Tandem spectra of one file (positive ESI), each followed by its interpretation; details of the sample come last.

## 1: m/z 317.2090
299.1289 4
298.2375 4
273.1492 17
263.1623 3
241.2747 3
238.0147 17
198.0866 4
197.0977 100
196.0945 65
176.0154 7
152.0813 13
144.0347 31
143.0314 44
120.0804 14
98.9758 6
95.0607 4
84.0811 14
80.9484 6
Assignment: Tentative composition C15H29N2O5+. A better scan would help confirm this. Much of the strong signal is not assigned to this ion. It comes off at 0.7 min.

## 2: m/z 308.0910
290.1205 25
273.1067 43
164.9204 51
147.0773 26 C5H11N2O3+
141.9586 25 C4NO3S+
130.0498 41 C5H8NO3+
120.0802 29 C8H10N+
120.0556 35 C6H6N3+
114.1325 24
113.9635 32 C3NO2S+
97.0287 95 C5H5O2+
85.0290 26 C4H5O2+
84.0812 100 C5H10N+
81.0339 30 C5H5O+
80.9484 32
70.0657 33 C4H8N+
70.0205 56
70.0167 48
Assignment: Tentative composition C10H18N3O6S+. Estimated probability 0.51. It comes off at 0.7 min.

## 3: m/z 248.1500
231.1060 11
230.1384 100 C11H20NO4+ (loss of H2O)
224.9269 6
224.8977 4
185.1002 11
142.1229 4 C8H16NO+
119.0901 21
118.0865 23 C5H12NO2+
98.0968 22 C6H12N+
86.0967 32 C5H12N+
85.0480 18
85.0288 4 C4H5O2+
84.9600 5
84.0448 25 C4H6NO+
73.0846 25
72.0813 52 C4H10N+
55.9351 4
55.0184 4 C3H3O+
Assignment: Tentative composition C11H22NO5+. A better scan would help confirm this. Estimated probability 0.81. It comes off at 0.6 min.

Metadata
Organism or sample type: Papio
Instrument: Q Exactive
Preparation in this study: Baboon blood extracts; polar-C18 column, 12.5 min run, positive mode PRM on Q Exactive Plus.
Material: blood
Method: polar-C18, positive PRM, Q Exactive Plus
Data set: Massive UTEP BB Pos PRM 04192019
